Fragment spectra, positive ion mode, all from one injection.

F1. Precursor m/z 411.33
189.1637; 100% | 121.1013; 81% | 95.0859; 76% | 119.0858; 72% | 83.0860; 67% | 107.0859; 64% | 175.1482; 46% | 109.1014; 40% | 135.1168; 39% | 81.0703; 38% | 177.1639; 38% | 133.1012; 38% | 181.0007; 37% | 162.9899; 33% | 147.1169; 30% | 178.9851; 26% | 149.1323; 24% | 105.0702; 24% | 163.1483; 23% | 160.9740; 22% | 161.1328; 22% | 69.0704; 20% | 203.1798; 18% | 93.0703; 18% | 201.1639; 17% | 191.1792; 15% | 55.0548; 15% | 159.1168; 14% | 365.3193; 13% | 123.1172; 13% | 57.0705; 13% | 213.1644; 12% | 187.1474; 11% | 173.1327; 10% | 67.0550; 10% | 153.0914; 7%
Small ions: 173.1327 C13H17+, 163.1483 C12H19+, 161.1328 C12H17+, 159.1168 C12H15+, 153.0914 C9H13O2+, 149.1323 C11H17+, 147.1169 C11H15+, 135.1168 C10H15+, 133.1012 C10H13+, 123.1172 C9H15+, 119.0858 C9H11+, 109.1014 C8H13+, 107.0859 C8H11+, 105.0702 C8H9+, 95.0859 C7H11+, 93.0703 C7H9+, 83.0860 C6H11+, 81.0703 C6H9+, 69.0704 C5H9+, 55.0548 C4H7+. Retention time: 6.3 min.

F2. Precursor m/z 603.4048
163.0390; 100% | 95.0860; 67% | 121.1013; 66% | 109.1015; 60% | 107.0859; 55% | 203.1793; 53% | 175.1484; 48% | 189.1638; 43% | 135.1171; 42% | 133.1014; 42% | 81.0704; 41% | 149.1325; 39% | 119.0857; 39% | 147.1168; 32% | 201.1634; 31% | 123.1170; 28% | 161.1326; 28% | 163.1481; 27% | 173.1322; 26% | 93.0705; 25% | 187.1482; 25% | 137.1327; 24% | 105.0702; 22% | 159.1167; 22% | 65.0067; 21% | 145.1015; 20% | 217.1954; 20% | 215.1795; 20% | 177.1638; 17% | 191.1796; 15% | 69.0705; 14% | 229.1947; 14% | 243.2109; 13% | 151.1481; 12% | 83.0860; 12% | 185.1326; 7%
Small ions: 163.1481 C12H19+, 161.1326 C12H17+, 159.1167 C12H15+, 151.1481 C11H19+, 149.1325 C11H17+, 147.1168 C11H15+, 145.1015 C11H13+, 137.1327 C10H17+, 135.1171 C10H15+, 133.1014 C10H13+, 123.1170 C9H15+, 119.0857 C9H11+, 109.1015 C8H13+, 107.0859 C8H11+, 105.0702 C8H9+, 95.0860 C7H11+, 93.0705 C7H9+, 83.0860 C6H11+, 81.0704 C6H9+, 69.0705 C5H9+. Retention time: 6.3 min.

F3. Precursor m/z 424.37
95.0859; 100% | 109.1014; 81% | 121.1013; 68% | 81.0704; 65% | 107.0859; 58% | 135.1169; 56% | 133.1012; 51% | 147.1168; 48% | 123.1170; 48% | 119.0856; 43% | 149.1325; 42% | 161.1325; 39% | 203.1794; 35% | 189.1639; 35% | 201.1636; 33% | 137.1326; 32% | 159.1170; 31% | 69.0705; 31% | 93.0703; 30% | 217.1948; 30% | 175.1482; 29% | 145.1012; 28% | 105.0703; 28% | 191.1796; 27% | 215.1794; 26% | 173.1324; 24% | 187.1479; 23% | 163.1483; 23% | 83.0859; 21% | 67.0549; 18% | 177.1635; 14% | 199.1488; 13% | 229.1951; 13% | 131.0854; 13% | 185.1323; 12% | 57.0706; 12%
Small ions: 173.1324 C13H17+, 163.1483 C12H19+, 161.1325 C12H17+, 159.1170 C12H15+, 149.1325 C11H17+, 147.1168 C11H15+, 145.1012 C11H13+, 137.1326 C10H17+, 135.1169 C10H15+, 133.1012 C10H13+, 131.0854 C10H11+, 123.1170 C9H15+, 119.0856 C9H11+, 109.1014 C8H13+, 107.0859 C8H11+, 105.0703 C8H9+, 95.0859 C7H11+, 93.0703 C7H9+, 83.0859 C6H11+, 81.0704 C6H9+. Retention time: 6.3 min.

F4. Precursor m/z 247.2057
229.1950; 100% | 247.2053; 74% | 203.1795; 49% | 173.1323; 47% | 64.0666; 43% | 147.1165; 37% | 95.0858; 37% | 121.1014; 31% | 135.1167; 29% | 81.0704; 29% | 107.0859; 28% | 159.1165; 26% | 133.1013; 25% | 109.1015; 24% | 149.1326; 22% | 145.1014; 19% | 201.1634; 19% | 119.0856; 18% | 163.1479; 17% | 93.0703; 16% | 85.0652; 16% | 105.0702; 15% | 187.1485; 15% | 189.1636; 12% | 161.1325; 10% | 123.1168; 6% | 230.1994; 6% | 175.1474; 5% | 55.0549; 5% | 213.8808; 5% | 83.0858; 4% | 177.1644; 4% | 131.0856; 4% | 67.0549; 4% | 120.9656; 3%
Small ions: 173.1323 C13H17+, 163.1479 C12H19+, 161.1325 C12H17+, 149.1326 C11H17+, 145.1014 C11H13+, 135.1167 C10H15+, 133.1013 C10H13+, 123.1168 C9H15+, 119.0856 C9H11+, 109.1015 C8H13+, 107.0859 C8H11+, 105.0702 C8H9+, 95.0858 C7H11+, 93.0703 C7H9+, 85.0652 C5H9O+, 81.0704 C6H9+. Retention time: 6.3 min.

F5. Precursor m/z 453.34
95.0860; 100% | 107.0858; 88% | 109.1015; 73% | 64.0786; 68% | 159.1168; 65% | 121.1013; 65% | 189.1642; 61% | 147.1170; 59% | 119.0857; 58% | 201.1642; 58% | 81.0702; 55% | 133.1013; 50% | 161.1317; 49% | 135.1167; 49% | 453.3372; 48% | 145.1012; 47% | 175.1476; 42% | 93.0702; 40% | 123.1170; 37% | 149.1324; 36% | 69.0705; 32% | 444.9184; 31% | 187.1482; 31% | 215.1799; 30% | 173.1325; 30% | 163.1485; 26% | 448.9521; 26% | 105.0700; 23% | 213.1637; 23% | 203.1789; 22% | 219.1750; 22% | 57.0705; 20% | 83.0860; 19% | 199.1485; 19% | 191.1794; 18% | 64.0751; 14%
Small ions: 173.1325 C13H17+, 163.1485 C12H19+, 159.1168 C12H15+, 149.1324 C11H17+, 147.1170 C11H15+, 145.1012 C11H13+, 135.1167 C10H15+, 133.1013 C10H13+, 123.1170 C9H15+, 119.0857 C9H11+, 109.1015 C8H13+, 107.0858 C8H11+, 105.0700 C8H9+, 95.0860 C7H11+, 93.0702 C7H9+, 83.0860 C6H11+, 81.0702 C6H9+, 69.0705 C5H9+, 57.0705 C4H9+. Retention time: 6.3 min.

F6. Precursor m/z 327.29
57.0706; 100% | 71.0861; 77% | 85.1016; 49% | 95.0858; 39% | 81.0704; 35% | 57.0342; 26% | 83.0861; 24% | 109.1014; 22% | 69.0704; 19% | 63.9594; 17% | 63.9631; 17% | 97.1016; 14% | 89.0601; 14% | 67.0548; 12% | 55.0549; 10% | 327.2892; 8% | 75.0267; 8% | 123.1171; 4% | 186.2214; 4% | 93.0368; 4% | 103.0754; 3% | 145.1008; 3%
Small ions: 109.1014 C8H13+, 97.1016 C7H13+, 95.0858 C7H11+, 89.0601 C4H9O2+, 85.1016 C6H13+, 83.0861 C6H11+, 81.0704 C6H9+, 71.0861 C5H11+, 69.0704 C5H9+, 67.0548 C5H7+. Retention time: 6.4 min.

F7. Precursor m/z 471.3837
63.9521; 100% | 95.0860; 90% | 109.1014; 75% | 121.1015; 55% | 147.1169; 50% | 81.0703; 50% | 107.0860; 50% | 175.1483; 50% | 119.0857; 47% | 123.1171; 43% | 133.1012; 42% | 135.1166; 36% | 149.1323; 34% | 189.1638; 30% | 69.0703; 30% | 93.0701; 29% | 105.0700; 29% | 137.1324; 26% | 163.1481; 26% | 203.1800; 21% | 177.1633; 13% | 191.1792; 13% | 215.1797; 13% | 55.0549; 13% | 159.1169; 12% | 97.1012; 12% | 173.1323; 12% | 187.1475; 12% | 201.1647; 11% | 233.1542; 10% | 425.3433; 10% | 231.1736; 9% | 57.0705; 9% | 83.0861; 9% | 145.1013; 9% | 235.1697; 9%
Small ions: 173.1323 C13H17+, 163.1481 C12H19+, 159.1169 C12H15+, 149.1323 C11H17+, 147.1169 C11H15+, 145.1013 C11H13+, 137.1324 C10H17+, 135.1166 C10H15+, 133.1012 C10H13+, 123.1171 C9H15+, 119.0857 C9H11+, 109.1014 C8H13+, 107.0860 C8H11+, 105.0700 C8H9+, 97.1012 C7H13+, 95.0860 C7H11+, 93.0701 C7H9+, 83.0861 C6H11+, 81.0703 C6H9+, 69.0703 C5H9+, 57.0705 C4H9+. Retention time: 6.4 min.

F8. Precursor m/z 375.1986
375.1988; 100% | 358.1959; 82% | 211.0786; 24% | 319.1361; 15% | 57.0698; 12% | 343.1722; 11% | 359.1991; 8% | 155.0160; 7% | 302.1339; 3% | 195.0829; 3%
Small ions: 57.0698 C4H9+. Retention time: 6.4 min.

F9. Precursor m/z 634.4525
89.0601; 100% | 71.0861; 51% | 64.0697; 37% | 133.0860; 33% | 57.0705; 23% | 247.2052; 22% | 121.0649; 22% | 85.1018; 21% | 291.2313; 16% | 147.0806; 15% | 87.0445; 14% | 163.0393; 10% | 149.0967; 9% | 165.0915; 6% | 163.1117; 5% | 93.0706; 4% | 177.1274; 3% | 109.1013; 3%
Small ions: 165.0915 C10H13O2+, 163.1117 C11H15O+, 149.0967 C10H13O+, 133.0860 C6H13O3+, 121.0649 C8H9O+, 89.0601 C4H9O2+, 87.0445 C4H7O2+, 85.1018 C6H13+, 71.0861 C5H11+. Commonly read as 133.0860 (polyethylene glycol unit), 89.0601 (polyethylene glycol unit), though other structures fit. Retention time: 6.5 min.

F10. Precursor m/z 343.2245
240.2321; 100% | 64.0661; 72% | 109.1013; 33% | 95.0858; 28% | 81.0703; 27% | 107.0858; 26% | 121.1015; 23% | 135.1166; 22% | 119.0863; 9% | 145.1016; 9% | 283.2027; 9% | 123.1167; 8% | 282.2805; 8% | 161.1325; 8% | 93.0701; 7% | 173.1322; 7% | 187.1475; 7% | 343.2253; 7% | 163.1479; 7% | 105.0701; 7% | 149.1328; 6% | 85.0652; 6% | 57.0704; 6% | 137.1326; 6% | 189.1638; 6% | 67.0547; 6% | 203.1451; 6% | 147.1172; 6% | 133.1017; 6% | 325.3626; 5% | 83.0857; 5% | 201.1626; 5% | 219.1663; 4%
Small ions: 161.1325 C12H17+, 149.1328 C11H17+, 147.1172 C11H15+, 145.1016 C11H13+, 137.1326 C10H17+, 135.1166 C10H15+, 133.1017 C10H13+, 123.1167 C9H15+, 109.1013 C8H13+, 107.0858 C8H11+, 105.0701 C8H9+, 95.0858 C7H11+, 93.0701 C7H9+, 85.0652 C5H9O+, 83.0857 C6H11+, 81.0703 C6H9+, 67.0547 C5H7+, 57.0704 C4H9+. Retention time: 6.5 min.

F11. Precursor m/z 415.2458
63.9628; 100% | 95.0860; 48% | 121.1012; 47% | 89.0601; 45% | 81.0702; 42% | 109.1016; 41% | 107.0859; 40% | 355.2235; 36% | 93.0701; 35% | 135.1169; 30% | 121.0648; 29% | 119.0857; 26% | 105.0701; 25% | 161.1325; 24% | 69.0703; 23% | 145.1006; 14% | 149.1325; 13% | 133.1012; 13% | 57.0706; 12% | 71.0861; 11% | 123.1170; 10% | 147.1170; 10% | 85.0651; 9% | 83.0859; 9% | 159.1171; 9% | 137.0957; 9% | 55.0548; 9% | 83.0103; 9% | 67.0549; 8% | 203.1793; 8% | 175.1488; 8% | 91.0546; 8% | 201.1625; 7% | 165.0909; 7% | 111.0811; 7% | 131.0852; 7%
Small ions: 161.1325 C12H17+, 159.1171 C12H15+, 149.1325 C11H17+, 147.1170 C11H15+, 135.1169 C10H15+, 133.1012 C10H13+, 123.1170 C9H15+, 121.0648 C8H9O+, 119.0857 C9H11+, 111.0811 C7H11O+, 109.1016 C8H13+, 107.0859 C8H11+, 105.0701 C8H9+, 95.0860 C7H11+, 93.0701 C7H9+, 91.0546 C7H7+, 89.0601 C4H9O2+, 85.0651 C5H9O+, 83.0859 C6H11+, 81.0702 C6H9+, 71.0861 C5H11+, 69.0703 C5H9+, 55.0548 C4H7+. Commonly read as 89.0601 (polyethylene glycol unit), though other structures fit. Retention time: 6.5 min.

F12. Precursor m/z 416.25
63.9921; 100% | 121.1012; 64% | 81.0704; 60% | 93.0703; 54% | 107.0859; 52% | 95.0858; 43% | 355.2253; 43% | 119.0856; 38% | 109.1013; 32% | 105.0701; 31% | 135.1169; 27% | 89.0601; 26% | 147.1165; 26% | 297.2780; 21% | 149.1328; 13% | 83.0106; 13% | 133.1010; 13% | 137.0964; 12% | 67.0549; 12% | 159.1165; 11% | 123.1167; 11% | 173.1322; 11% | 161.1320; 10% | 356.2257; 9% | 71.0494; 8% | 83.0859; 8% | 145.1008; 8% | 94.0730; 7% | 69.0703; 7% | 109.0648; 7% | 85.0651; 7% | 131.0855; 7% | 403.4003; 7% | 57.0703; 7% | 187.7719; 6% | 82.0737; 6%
Small ions: 149.1328 C11H17+, 137.0964 C9H13O+, 135.1169 C10H15+, 133.1010 C10H13+, 131.0855 C10H11+, 123.1167 C9H15+, 119.0856 C9H11+, 109.1013 C8H13+, 109.0648 C7H9O+, 107.0859 C8H11+, 105.0701 C8H9+, 95.0858 C7H11+, 93.0703 C7H9+, 89.0601 C4H9O2+, 85.0651 C5H9O+, 83.0859 C6H11+, 81.0704 C6H9+, 71.0494 C4H7O+, 69.0703 C5H9+, 57.0703 C4H9+. Commonly read as 89.0601 (polyethylene glycol unit), though other structures fit. Retention time: 6.5 min.

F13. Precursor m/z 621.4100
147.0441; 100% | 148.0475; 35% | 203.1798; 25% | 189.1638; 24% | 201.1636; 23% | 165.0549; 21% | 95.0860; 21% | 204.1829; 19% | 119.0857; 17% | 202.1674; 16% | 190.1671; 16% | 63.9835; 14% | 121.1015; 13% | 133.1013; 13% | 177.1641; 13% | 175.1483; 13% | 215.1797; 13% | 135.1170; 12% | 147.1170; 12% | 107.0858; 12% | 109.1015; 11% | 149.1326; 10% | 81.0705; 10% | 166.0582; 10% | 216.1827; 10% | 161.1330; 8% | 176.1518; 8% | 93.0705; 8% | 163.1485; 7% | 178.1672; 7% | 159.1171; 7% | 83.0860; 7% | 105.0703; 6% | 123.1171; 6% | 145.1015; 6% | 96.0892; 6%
Small ions: 163.1485 C12H19+, 161.1330 C12H17+, 159.1171 C12H15+, 149.1326 C11H17+, 147.1170 C11H15+, 145.1015 C11H13+, 135.1170 C10H15+, 133.1013 C10H13+, 123.1171 C9H15+, 119.0857 C9H11+, 109.1015 C8H13+, 107.0858 C8H11+, 105.0703 C8H9+, 95.0860 C7H11+, 93.0705 C7H9+, 83.0860 C6H11+, 81.0705 C6H9+. Retention time: 6.5 min.

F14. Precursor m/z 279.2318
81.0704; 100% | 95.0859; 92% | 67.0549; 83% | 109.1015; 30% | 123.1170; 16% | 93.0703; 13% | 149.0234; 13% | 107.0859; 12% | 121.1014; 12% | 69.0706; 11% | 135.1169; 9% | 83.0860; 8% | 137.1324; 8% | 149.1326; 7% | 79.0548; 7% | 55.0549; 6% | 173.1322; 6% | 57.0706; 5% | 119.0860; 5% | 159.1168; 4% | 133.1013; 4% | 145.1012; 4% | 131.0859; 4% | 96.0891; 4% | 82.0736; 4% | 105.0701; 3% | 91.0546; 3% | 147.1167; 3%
Small ions: 149.1326 C11H17+, 137.1324 C10H17+, 135.1169 C10H15+, 123.1170 C9H15+, 119.0860 C9H11+, 109.1015 C8H13+, 107.0859 C8H11+, 95.0859 C7H11+, 93.0703 C7H9+, 83.0860 C6H11+, 81.0704 C6H9+, 79.0548 C6H7+. Retention time: 6.6 min.

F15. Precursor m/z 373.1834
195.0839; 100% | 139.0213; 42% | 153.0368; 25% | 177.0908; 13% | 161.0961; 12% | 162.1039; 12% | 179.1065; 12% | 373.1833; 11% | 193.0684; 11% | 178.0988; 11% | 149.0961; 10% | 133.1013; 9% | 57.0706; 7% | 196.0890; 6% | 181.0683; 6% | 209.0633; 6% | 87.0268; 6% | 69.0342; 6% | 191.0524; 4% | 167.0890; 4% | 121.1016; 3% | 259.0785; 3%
Small ions: 161.0961 C11H13O+, 149.0961 C10H13O+, 133.1013 C10H13+. Retention time: 6.6 min.

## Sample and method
Organism or sample type: Euphorbiaceae
Mass spectrometer: Q-Exactive Plus
Preparation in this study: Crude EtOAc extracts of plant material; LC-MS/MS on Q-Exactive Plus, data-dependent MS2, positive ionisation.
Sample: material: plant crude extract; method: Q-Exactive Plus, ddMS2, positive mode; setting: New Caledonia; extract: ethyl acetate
Title: New Caledonian Euphorbiaceae part2
Accession: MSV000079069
